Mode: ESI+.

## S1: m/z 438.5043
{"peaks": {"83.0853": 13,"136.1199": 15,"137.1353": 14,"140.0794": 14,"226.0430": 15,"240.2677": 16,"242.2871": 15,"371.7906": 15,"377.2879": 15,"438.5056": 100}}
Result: Best ion formula, uncertain: C30H64N+. Much of the strong signal is not assigned to this ion. tR 657 s.

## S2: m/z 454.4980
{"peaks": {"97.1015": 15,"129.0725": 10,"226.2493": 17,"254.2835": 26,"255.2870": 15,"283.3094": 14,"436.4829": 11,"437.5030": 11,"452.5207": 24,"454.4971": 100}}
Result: Best ion formula, uncertain: C30H64NO+. tR 660 s.

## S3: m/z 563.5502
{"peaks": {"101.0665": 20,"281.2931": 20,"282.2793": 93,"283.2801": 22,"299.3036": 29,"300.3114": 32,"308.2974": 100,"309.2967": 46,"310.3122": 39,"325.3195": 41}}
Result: Best ion formula, uncertain: C36H71N2O2+. A better scan would help confirm this. tR 665 s.

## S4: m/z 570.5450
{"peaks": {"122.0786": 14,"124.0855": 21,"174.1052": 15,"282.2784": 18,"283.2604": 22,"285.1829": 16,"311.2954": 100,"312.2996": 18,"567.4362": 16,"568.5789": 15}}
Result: Best ion formula, uncertain: C35H72NO4+. A better scan would help confirm this. Much of the strong signal is not assigned to this ion. tR 670 s.

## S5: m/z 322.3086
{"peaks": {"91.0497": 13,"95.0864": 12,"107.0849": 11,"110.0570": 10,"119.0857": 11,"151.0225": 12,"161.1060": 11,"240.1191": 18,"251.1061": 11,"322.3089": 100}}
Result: Low-mass fragments fit 119.0857 C9H11+, 107.0849 C8H11+, 95.0864 C7H11+. No formula scored well. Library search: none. tR 672 s.

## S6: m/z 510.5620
{"peaks": {"240.2668": [3, "C16H34N+"],"254.2839": [14, "C17H36N+"],"258.2794": [8, "C16H36NO+"],"282.3145": [11, "C19H40N+"],"286.3100": [6, "C18H40NO+"],"492.5509": [14, "C34H70N+ loss of H2O"],"493.5516": 6,"494.5522": 3,"508.5458": 42,"510.5619": [100, "C34H72NO+ precursor"]}}
Result: The ion is C34H72NO+. tR 675 s.
Candidates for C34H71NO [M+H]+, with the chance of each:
CCCCCCCCCCCCCCCCCC[NH+]([O-])CCCCCCCCCCCCCCCC (in silico): 0.14
N-ethyl-N-hexadecylhexadecan-1-amine oxide, CCCCCCCCCCCCCCCC[N+]([O-])(CC)CCCCCCCCCCCCCCCC: 0.03
something else: 0.83

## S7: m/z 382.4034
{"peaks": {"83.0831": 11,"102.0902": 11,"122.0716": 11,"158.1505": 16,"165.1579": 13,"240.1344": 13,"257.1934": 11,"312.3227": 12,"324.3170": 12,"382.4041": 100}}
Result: Best ion formula, uncertain: C25H52NO+. A better scan would help confirm this. tR 677 s.

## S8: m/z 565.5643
{"peaks": {"281.2936": [21, "C18H37N2+"],"282.2785": [100, "C18H36NO+"],"299.3049": [28, "C18H39N2O+"],"308.2950": [33, "C20H38NO+"],"309.2999": 20,"310.3083": [80, "C20H40NO+"],"311.3144": 20,"327.3355": [20, "C20H43N2O+"],"503.4397": 26,"563.4664": 27}}
Result: Best ion formula, uncertain: C36H73N2O2+. A better scan would help confirm this. tR 682 s.
Candidates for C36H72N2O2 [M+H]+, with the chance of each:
N-[2-(hexadecanoylamino)ethyl]octadecanamide, CCCCCCCCCCCCCCCCCC(=O)NCCNC(=O)CCCCCCCCCCCCCCC: 0.11
something else: 0.89

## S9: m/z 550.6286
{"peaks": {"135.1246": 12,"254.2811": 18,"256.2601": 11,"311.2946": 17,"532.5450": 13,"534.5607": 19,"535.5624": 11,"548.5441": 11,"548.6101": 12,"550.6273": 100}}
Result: Best ion formula, uncertain: C38H80N+. tR 685 s.

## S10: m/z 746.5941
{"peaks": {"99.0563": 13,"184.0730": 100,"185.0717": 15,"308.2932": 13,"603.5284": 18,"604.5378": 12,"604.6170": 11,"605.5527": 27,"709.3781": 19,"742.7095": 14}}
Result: No formula scored well. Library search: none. tR 695 s.

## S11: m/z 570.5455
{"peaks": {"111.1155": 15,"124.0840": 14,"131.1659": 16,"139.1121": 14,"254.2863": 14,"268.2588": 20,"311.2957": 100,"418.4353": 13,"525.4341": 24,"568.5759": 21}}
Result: Best ion formula, uncertain: C35H72NO4+. tR 704 s.

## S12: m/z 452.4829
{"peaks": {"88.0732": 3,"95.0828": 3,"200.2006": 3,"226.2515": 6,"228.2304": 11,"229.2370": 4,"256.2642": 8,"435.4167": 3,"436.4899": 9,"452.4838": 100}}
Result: Best ion formula, uncertain: C30H62NO+. tR 710 s.

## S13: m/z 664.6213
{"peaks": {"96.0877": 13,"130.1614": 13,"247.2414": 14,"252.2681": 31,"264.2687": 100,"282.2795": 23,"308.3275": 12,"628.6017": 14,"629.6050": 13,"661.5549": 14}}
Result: Best ion formula, uncertain: C42H82NO4+. tR 712 s.

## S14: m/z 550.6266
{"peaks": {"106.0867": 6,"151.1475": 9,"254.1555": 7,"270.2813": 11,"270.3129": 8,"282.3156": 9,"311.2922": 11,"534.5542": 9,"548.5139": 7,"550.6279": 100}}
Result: Best ion formula, uncertain: C38H80N+. A better scan would help confirm this. tR 715 s.

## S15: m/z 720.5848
{"peaks": {"101.0669": 11,"124.1608": 16,"184.0729": 100,"185.0752": 18,"185.1307": 12,"306.3022": 13,"339.3021": [12, "C25H39+"],"577.5082": 14,"579.5280": 16,"720.5772": 13}}
Result: A weak lead: PC O-32:0, C40H82NO7P, [M+H]+. A better scan would help confirm this. tR 722 s.

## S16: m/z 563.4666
{"peaks": {"124.0839": 6,"236.2375": [17, "C16H30N+"],"252.2661": 13,"264.2684": [100, "C18H34N+"],"265.2690": 21,"282.2810": 26,"284.2947": [5, "C18H38NO+"],"548.5424": 6,"561.4064": 6,"563.4611": [9, "C30H63N2O7+ precursor"]}}
Result: Best ion formula, uncertain: C30H63N2O7+. A better scan would help confirm this. tR 726 s.
Candidates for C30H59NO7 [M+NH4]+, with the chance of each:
CCCCCCCCCCCCCC=CC(O)C(CO)NC(=O)CCOCCOCCOCCOCCC: 0.24
something else: 0.76

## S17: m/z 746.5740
{"peaks": {"125.1440": 8,"184.0729": 100,"264.2695": [15, "C18H34N+"],"534.5219": [8, "C35H68NO2+"],"546.5178": 15,"603.5285": 14,"604.5334": 12,"605.5513": [48, "C39H73O4+ loss of C2H8NO4P"],"605.6069": 13,"606.5534": 26}}
Result: Best ion formula, uncertain: C41H81NO8P+. Class: Glycerophospholipids. tR 730 s.

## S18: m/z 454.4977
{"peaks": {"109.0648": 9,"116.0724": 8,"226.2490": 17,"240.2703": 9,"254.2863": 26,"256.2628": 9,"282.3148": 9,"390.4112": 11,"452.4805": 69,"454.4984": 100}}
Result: Best ion formula, uncertain: C30H64NO+. tR 736 s.

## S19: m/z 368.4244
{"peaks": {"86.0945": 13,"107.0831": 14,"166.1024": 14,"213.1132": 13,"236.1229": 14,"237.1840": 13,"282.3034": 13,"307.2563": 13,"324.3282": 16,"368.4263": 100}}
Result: Best ion formula, uncertain: C25H54N+. A better scan would help confirm this. Much of the strong signal is not assigned to this ion. tR 740 s.

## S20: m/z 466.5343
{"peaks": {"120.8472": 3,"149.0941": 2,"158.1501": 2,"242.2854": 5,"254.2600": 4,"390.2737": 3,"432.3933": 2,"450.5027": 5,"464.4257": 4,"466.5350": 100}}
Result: Best ion formula, uncertain: C32H68N+. tR 745 s.

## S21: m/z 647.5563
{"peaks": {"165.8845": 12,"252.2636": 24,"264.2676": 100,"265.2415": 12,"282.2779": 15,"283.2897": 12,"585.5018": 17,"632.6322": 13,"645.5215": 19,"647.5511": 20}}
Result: No formula scored well. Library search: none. tR 758 s.

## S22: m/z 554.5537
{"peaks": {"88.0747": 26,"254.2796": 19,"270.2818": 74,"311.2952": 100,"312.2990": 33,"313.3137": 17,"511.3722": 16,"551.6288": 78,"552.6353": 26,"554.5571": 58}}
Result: Low-mass fragments fit 88.0747 C4H10NO+. No formula scored well. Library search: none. tR 761 s.

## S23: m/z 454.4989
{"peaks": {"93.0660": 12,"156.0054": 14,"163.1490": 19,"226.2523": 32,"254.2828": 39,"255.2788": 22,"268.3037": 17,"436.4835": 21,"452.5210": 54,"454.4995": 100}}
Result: Best ion formula, uncertain: C30H64NO+. A better scan would help confirm this. tR 769 s.

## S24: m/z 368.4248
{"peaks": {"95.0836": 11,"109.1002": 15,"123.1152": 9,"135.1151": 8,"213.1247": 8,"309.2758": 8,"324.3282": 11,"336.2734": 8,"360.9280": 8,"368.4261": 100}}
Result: Best ion formula, uncertain: C25H54N+. tR 773 s.

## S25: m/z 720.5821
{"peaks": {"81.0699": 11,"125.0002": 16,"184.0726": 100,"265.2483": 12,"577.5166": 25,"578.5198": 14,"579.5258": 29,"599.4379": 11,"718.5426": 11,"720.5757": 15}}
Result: Low-mass fragments fit 81.0699 C6H9+. No formula scored well. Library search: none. tR 774 s.

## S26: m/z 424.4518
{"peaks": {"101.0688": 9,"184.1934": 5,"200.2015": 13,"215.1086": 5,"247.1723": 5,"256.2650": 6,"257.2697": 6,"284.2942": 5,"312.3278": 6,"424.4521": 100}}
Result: Best ion formula, uncertain: C28H58NO+. tR 777 s.

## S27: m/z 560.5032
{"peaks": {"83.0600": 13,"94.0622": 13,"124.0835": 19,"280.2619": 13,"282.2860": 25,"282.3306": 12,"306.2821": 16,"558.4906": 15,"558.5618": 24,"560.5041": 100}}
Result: The ion is C34H67NNaO3+. This ion alone may not settle the call. tR 779 s.

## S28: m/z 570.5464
{"peaks": {"165.0871": 12,"264.2696": [23, "C18H34N+"],"286.2719": [25, "C17H36NO2+"],"311.2938": [100, "C20H39O2+"],"312.3005": 31,"321.3307": 13,"567.5604": 17,"568.4523": 15,"568.5870": 33,"570.5479": [12, "C35H72NO4+ precursor"]}}
Result: Best ion formula, uncertain: C35H72NO4+. A better scan would help confirm this. tR 780 s.

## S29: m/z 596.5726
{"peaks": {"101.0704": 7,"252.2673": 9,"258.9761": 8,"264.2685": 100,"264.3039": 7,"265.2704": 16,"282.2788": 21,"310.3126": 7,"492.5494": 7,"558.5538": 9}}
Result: Low-mass fragments fit 101.0704 C4H9N2O+. Tentative formulas, best first: C41H74NO+ (40% of fragment height). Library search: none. tR 787 s.

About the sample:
Organism listed for the study: Pseudomonas aeruginosa group
Acquired on: maXis
Sample metadata: health: cystic fibrosis; setting: pH 7.5; material: sputum culture in artificial CF medium
Data set: WinCF pH Experiments
Keywords: cystic fibrosis
MassIVE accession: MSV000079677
